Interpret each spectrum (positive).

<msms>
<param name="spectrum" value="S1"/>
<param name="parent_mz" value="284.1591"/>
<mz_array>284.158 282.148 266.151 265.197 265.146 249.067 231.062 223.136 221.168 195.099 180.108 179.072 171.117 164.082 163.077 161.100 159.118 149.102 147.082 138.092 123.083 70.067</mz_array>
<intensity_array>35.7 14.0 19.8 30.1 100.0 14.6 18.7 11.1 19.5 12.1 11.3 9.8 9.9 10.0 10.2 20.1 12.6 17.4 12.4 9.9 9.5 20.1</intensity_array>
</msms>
Low-mass fragments fit 70.067 C4H8N+. Often a marker: 70.067 (proline immonium); isomers are possible. No confident formula. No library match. Retention time: 3.0 min.

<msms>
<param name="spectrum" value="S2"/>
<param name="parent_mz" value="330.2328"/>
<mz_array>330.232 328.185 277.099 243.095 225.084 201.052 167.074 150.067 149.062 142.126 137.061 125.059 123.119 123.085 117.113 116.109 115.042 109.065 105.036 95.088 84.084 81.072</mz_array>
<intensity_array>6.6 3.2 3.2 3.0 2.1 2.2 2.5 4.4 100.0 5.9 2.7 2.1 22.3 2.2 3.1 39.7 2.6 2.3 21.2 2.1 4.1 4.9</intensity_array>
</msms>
Tentative composition C16H30N3O4+. The selected precursor is its M+2 isotope peak. Retention time: 2.9 min.

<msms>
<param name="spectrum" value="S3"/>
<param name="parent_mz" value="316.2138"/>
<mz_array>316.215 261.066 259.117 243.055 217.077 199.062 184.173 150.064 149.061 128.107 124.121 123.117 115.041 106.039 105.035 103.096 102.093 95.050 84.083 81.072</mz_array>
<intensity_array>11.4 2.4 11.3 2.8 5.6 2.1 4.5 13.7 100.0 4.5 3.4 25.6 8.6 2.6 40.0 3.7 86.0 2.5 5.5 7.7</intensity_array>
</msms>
Ion C16H30NO5+, likely [M+H]+ of C16H29NO5; structure open. Retention time: 2.3 min.
Possible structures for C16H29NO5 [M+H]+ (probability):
  21% COC(=O)CCC(=O)OCCN1C(C)(C)CC(O)CC1(C)C
  6% COC(=O)CCC(=O)OC1CC(C)(C)N(CCO)C(C)(C)C1 (in silico)
  73% not listed
Fragment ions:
  m/z 84.083 C5H10N+
  m/z 102.093 C5H12NO+
  m/z 105.035 C7H5O+
  m/z 115.041 C5H7O3+
  m/z 123.117 C9H15+
  m/z 128.107 C7H14NO+
  m/z 149.061 C9H9O2+
  m/z 316.215 C16H30NO5+ precursor

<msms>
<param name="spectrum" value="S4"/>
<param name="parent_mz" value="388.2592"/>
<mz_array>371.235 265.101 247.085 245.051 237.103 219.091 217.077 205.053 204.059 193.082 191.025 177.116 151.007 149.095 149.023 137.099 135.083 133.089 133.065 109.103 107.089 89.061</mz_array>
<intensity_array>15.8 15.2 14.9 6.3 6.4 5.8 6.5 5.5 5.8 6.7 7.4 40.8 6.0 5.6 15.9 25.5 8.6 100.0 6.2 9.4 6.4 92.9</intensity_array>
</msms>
Composition C16H38NO9+; not identified further. This scan alone may not settle the call. Retention time: 2.8 min.
Fragment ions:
  m/z 89.061 C4H9O2+
  m/z 109.103 C8H13+
  m/z 133.065 C9H9O+
  m/z 149.023 C8H5O3+
  m/z 149.095 C10H13O+

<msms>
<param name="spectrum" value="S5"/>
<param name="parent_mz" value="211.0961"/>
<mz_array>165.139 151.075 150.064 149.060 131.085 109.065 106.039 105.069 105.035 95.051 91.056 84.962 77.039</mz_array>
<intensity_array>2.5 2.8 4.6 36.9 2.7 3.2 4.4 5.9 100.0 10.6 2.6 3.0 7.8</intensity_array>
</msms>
[M+H]+ of C11H14O4, probably 2-(2-Hydroxyethoxy)ethyl benzoate, O=C(OCCOCCO)c1ccccc1. Retention time: 1.3 min.
Possible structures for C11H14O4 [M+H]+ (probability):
  74% 2-(2-Hydroxyethoxy)ethyl benzoate, O=C(OCCOCCO)c1ccccc1
  26% not listed
Fragment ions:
  m/z 77.039 C6H5+ phenyl
  m/z 95.051 C6H7O+
  m/z 105.035 C7H5O+ benzoyl
  m/z 105.069 C8H9+
  m/z 149.060 C9H9O2+

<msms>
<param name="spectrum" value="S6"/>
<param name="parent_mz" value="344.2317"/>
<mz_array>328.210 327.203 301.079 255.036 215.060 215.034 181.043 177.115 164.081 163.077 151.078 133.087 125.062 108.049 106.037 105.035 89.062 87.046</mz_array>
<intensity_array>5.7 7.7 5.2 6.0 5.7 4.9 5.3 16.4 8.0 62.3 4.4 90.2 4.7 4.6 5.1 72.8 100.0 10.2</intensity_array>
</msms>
[M+NH4]+ of C14H30O8, probably heptaethylene glycol, OCCOCCOCCOCCOCCOCCOCCO. Retention time: 2.6 min.
Possible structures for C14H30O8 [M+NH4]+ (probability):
  88% heptaethylene glycol, OCCOCCOCCOCCOCCOCCOCCO
  12% not listed
Fragment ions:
  m/z 87.046 C4H7O2+
  m/z 89.062 C4H9O2+
  m/z 105.035 C7H5O+
  m/z 133.087 C6H13O3+
  m/z 163.077 C10H11O2+
  m/z 327.203 C14H31O8+

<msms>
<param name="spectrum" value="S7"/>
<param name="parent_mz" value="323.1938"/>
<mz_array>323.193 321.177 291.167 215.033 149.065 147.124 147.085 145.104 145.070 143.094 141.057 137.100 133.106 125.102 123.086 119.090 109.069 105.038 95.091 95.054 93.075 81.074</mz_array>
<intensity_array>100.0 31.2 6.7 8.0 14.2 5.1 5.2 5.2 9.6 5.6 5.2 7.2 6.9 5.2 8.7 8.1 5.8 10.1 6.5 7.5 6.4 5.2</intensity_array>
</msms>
Neutral losses: CH4O to 291.167. No confident formula. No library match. Retention time: 4.2 min.

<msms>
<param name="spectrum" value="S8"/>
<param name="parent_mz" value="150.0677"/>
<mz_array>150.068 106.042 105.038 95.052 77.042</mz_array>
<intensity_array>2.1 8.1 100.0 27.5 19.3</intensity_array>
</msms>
Tentative composition C7H8N3O+. This scan alone may not settle the call. Some main peaks are unassigned, so the spectrum may be mixed. Retention time: 3.7 min.

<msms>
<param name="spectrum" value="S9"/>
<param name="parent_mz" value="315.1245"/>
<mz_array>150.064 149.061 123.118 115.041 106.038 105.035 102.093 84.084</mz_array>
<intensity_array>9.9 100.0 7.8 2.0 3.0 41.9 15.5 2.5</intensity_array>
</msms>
Likely Diethylene glycol dibenzoate, O=C(OCCOCCOC(=O)c1ccccc1)c1ccccc1 or a close isomer (C18H18O5, [M+H]+). Retention time: 2.2 min.
Possible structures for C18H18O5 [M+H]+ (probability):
  48% Diethylene glycol dibenzoate, O=C(OCCOCCOC(=O)c1ccccc1)c1ccccc1
  52% not listed
Fragment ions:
  m/z 105.035 C7H5O+
  m/z 149.061 C9H9O2+

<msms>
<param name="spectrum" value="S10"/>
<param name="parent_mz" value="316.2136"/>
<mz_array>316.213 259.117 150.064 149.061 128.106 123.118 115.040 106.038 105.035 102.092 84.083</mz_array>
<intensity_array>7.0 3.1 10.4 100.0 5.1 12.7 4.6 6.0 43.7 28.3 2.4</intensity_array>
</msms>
Ion C16H30NO5+, likely [M+H]+ of C16H29NO5; structure open. This scan alone may not settle the call. Retention time: 2.2 min.
Fragment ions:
  m/z 102.092 C5H12NO+
  m/z 105.035 C7H5O+
  m/z 115.040 C5H7O3+
  m/z 123.118 C9H15+
  m/z 128.106 C7H14NO+
  m/z 149.061 C9H9O2+
  m/z 316.213 C16H30NO5+ precursor

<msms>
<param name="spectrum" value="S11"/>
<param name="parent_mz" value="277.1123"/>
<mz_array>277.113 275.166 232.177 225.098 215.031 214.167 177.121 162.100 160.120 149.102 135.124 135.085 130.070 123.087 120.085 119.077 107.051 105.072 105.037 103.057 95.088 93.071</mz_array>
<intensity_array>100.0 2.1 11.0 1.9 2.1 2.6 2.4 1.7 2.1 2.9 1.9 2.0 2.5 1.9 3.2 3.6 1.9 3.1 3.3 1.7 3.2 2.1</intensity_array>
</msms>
Low-mass fragments fit 93.071 C7H9+. No confident formula. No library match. Retention time: 3.9 min.

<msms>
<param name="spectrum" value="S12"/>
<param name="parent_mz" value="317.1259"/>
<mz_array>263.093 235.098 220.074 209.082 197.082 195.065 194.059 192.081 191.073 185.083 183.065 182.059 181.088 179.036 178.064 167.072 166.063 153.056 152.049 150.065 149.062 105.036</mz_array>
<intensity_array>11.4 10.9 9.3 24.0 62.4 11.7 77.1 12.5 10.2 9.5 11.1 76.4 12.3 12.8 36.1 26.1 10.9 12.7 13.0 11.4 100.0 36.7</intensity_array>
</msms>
Neutral losses: 3 H2O to 263.093. Tentative formulas, best first: C15H17N4O4+ 0.12. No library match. Retention time: 2.5 min.

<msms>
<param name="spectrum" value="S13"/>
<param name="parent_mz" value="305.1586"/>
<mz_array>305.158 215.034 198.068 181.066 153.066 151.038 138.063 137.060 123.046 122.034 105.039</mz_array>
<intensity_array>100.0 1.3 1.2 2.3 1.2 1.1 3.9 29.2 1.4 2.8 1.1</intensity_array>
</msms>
[M+Na]+ of C12H26O7, probably Hexaethylene glycol, OCCOCCOCCOCCOCCOCCO. This ion alone may not settle the call. Retention time: 2.0 min.
Fragment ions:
  m/z 123.046 C7H7O2+
  m/z 137.060 C8H9O2+
  m/z 305.158 C12H26NaO7+ precursor

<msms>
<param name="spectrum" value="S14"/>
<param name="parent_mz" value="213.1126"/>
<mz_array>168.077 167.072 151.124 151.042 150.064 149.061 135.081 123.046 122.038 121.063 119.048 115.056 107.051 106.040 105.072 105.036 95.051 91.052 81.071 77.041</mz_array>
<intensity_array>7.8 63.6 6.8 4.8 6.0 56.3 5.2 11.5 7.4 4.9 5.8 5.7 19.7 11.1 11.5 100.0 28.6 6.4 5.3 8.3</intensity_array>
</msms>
Ion C11H17O4+, likely [M+H]+ of C11H16O4; structure open. Retention time: 2.4 min.
Possible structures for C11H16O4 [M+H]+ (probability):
  11% 4-(3-hydroxypropyl)-2,6-dimethoxyphenol, COc1cc(CCCO)cc(OC)c1O
  4% 2-[2-hydroxyethoxy(phenyl)methoxy]ethanol, OCCOC(OCCO)c1ccccc1
  85% not listed
Fragment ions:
  m/z 77.041 C6H5+
  m/z 81.071 C6H9+
  m/z 95.051 C6H7O+
  m/z 105.036 C7H5O+
  m/z 105.072 C8H9+
  m/z 107.051 C7H7O+
  m/z 115.056 C9H7+
  m/z 119.048 C8H7O+
  m/z 121.063 C8H9O+
  m/z 123.046 C7H7O2+
  m/z 135.081 C9H11O+
  m/z 149.061 C9H9O2+
  m/z 167.072 C9H11O3+

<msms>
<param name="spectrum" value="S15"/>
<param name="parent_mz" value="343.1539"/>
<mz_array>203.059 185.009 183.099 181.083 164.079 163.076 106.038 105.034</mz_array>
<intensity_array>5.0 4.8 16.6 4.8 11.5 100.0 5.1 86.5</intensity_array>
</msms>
[M+H]+ of C20H22O5; best candidate, uncertain: Di(propylene glycol) dibenzoate, CC(COCC(C)OC(=O)c1ccccc1)OC(=O)c1ccccc1. Class: Benzene and substituted derivatives. Retention time: 1.3 min.
Possible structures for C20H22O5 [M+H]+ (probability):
  60% Di(propylene glycol) dibenzoate, CC(COCC(C)OC(=O)c1ccccc1)OC(=O)c1ccccc1
  11% 2-(2-benzoyloxypropoxy)propyl benzoate, CC(COC(=O)c1ccccc1)OCC(C)OC(=O)c1ccccc1
  10% 3-(3-benzoyloxypropoxy)propyl benzoate, O=C(OCCCOCCCOC(=O)c1ccccc1)c1ccccc1
  9% 2-(1-benzoyloxypropan-2-yloxy)propyl benzoate, CC(COC(=O)c1ccccc1)OC(C)COC(=O)c1ccccc1
  10% not listed
Fragment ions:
  m/z 105.034 C7H5O+
  m/z 163.076 C10H11O2+

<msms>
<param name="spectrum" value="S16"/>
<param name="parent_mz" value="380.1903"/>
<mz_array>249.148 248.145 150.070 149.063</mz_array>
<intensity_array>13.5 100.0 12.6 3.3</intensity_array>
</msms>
Tentative formulas, best first: C20H30NO4S+ 0.55. If right, neutral C20H29NO4S, [M+H]+. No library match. Retention time: 3.5 min.

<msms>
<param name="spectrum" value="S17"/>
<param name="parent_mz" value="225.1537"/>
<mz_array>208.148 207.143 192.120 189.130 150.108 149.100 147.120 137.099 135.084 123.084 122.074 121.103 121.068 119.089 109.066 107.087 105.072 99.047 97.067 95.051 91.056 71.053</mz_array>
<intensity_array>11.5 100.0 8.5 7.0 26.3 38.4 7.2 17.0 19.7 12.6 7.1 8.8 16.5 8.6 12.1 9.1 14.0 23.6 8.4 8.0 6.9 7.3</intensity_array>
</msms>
Neutral losses: H2O to 207.143. No confident formula. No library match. Retention time: 3.6 min.

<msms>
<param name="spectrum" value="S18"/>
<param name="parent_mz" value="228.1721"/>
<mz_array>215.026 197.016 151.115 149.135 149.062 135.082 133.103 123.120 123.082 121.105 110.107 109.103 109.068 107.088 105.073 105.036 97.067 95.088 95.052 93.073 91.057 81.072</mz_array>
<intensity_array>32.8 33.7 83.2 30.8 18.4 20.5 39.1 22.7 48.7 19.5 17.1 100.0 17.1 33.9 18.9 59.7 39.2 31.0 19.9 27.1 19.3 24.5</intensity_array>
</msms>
Low-mass fragments fit 109.103 C8H13+, 107.088 C8H11+, 97.067 C6H9O+, 95.088 C7H11+, 81.072 C6H9+. No confident formula. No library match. Retention time: 3.4 min.

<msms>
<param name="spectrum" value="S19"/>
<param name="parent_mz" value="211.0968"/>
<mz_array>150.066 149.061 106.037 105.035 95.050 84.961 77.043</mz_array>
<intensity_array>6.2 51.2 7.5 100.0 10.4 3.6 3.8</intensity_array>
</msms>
[M+H]+ of C11H14O4, probably 2-(2-Hydroxyethoxy)ethyl benzoate, O=C(OCCOCCO)c1ccccc1. Retention time: 1.8 min.
Possible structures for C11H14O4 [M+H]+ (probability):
  75% 2-(2-Hydroxyethoxy)ethyl benzoate, O=C(OCCOCCO)c1ccccc1
  25% not listed
Fragment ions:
  m/z 95.050 C6H7O+
  m/z 105.035 C7H5O+ benzoyl
  m/z 149.061 C9H9O2+

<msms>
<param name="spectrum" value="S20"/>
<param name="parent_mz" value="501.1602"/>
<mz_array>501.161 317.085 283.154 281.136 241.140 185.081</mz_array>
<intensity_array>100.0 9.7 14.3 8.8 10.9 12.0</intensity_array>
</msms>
Tentative composition C20H30NaO13+. This scan alone may not settle the call. Retention time: 2.2 min.
Possible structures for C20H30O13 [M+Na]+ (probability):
  10% Kelampayoside A, COc1cc(OC2OC(COC3OCC(O)(CO)C3O)C(O)C(O)C2O)cc(OC)c1OC
  90% not listed
Fragment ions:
  m/z 241.140 C11H22NaO4+
  m/z 501.161 C20H30NaO13+ precursor

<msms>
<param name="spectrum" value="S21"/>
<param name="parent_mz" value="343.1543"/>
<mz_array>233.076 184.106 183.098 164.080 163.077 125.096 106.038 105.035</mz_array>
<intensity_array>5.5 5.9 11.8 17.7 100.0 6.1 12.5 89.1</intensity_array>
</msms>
[M+H]+ of C20H22O5; best candidate, uncertain: Di(propylene glycol) dibenzoate, CC(COCC(C)OC(=O)c1ccccc1)OC(=O)c1ccccc1. Retention time: 1.3 min.
Possible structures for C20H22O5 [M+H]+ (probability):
  60% Di(propylene glycol) dibenzoate, CC(COCC(C)OC(=O)c1ccccc1)OC(=O)c1ccccc1
  11% 2-(2-benzoyloxypropoxy)propyl benzoate, CC(COC(=O)c1ccccc1)OCC(C)OC(=O)c1ccccc1
  10% 3-(3-benzoyloxypropoxy)propyl benzoate, O=C(OCCCOCCCOC(=O)c1ccccc1)c1ccccc1
  9% 2-(1-benzoyloxypropan-2-yloxy)propyl benzoate, CC(COC(=O)c1ccccc1)OC(C)COC(=O)c1ccccc1
  10% not listed
Fragment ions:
  m/z 105.035 C7H5O+
  m/z 125.096 C8H13O+
  m/z 163.077 C10H11O2+

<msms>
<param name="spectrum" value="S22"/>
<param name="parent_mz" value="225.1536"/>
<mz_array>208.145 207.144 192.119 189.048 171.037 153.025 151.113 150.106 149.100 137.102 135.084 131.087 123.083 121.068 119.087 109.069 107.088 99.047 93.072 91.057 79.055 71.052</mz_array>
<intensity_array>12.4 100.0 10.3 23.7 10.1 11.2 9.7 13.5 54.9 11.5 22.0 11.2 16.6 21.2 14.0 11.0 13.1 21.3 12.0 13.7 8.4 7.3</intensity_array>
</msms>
Neutral losses: H2O to 207.144. Low-mass fragments fit 107.088 C8H11+. No confident formula. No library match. Retention time: 3.5 min.

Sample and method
Source: Homo sapiens
Instrument: maXis
Preparation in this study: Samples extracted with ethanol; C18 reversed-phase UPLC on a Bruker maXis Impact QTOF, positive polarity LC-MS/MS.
Clinical group: healthy late preterm infant
Method: C18 RP-UPLC maXis Impact positive mode
Material: oral cavity swab
Keywords: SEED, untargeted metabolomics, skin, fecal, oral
